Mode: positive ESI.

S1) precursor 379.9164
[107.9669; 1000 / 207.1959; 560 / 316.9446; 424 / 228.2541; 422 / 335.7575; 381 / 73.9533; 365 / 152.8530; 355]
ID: Likely inorganic or metal-containing ion. tR 918 s. Energy setting: 21.

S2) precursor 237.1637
[237.1636; 1000 "precursor" / 131.0855; 315 "C10H11+" / 222.1405; 43 "C17H18+•" / 123.1152; 15 / 152.0135; 15 / 110.8701; 15 / 199.0652; 14 / 155.8717; 14]
ID: Best ion formula, uncertain: C18H21+. tR 921 s. Energy setting: 21.

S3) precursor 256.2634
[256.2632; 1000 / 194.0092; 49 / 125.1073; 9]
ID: Composition C16H34NO+; not identified further. Possibly formed in the source. tR 930 s. Energy setting: 21.

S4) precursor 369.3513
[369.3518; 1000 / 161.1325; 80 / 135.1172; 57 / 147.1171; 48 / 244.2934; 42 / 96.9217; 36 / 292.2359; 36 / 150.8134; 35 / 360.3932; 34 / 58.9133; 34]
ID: Composition C27H45+; not identified further. This scan alone may not settle the call. tR 915 s. Energy setting: 21.

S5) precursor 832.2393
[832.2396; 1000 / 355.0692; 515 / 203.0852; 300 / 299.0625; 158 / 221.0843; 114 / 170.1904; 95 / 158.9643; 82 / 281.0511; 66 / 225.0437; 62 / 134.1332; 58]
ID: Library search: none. No confident formula. tR 925 s. Energy setting: 21.

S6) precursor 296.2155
[296.2155; 1000 "precursor" / 207.1855; 465 "C13H23N2+ loss of C3H7NS" / 125.1072; 210 "C7H13N2+"]
ID: Best ion formula, uncertain: C16H30N3S+. This scan alone may not settle the call. tR 925 s. Energy setting: 21.

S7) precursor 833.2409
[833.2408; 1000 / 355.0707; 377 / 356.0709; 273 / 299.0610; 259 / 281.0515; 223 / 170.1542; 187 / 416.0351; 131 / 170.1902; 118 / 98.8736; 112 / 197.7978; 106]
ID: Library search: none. No confident formula. tR 913 s. Energy setting: 21.

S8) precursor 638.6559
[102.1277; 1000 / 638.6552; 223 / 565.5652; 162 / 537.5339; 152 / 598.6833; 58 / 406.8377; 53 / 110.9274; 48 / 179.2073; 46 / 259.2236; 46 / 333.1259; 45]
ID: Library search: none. Ranked ion formulas (unconfirmed): C40H84N3O2+ (score 0.32, explains 60%). tR 915 s. Energy setting: 21.

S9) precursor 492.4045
[102.1276; 1000 "C6H16N+" / 492.4046; 87 "precursor" / 203.0853; 61]
ID: Best ion formula, uncertain: C30H54NO4+. tR 919 s. Energy setting: 21.

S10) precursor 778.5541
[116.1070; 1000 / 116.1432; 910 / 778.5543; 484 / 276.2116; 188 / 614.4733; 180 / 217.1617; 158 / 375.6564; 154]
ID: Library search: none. No confident formula. tR 923 s. Energy setting: 21.

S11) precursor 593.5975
[593.5981; 1000 "precursor" / 310.3107; 435 "C20H40NO+" / 327.3369; 426 "C20H43N2O+" / 309.3253; 171 / 288.7890; 124 / 226.9255; 111 / 266.2571; 107 / 400.0463; 106 / 266.8322; 104 / 393.1757; 103]
ID: Tentatively CCCCCCCCCCCCCCCCCC(=O)NCCNC(=O)CCCCCCCCCCCCCCCCC or a related isomer (C38H76N2O2, [M+H]+). This scan alone may not settle the call. tR 932 s. Energy setting: 21.
Possible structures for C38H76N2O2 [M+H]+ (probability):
  CCCCCCCCCCCCCCCCCC(=O)NCCNC(=O)CCCCCCCCCCCCCCCCC 52%
  other 48%

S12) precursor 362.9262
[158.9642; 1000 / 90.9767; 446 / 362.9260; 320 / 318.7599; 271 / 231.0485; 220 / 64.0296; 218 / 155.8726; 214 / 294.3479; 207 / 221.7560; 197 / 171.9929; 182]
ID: Likely inorganic or metal-containing ion. tR 922 s. Energy setting: 21.

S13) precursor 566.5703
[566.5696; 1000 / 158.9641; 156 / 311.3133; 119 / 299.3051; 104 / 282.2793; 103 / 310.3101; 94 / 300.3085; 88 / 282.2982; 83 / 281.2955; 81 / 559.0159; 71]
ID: Composition C36H73N2O2+; not identified further. The selected precursor is its M+1 isotope peak. The spectrum may be mixed. tR 933 s. Energy setting: 21.

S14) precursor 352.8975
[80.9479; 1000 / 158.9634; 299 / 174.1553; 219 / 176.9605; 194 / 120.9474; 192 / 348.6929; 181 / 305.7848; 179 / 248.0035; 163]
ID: Likely inorganic or metal-containing ion. tR 925 s. Energy setting: 21.

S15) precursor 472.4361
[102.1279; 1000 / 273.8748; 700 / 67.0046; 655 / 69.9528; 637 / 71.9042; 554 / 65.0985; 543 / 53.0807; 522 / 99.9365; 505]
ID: Best ion formula, uncertain: C28H58NO4+. This scan alone may not settle the call. Some main peaks are unassigned, so the spectrum may be mixed. tR 919 s. Energy setting: 21.

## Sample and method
Species: Homo sapiens; human cytomegalovirus
Instrument: Thermo Orbitrap Exploris 240
Run details: strain: primary human foreskin fibroblasts (HFF); treatment: HCMV infection with phosphonoacetic acid; material: cultured primary fibroblast cells; dose: 100 ug/mL; time: 72 hours post infection; method: positive mode, reversed phase C18
Title: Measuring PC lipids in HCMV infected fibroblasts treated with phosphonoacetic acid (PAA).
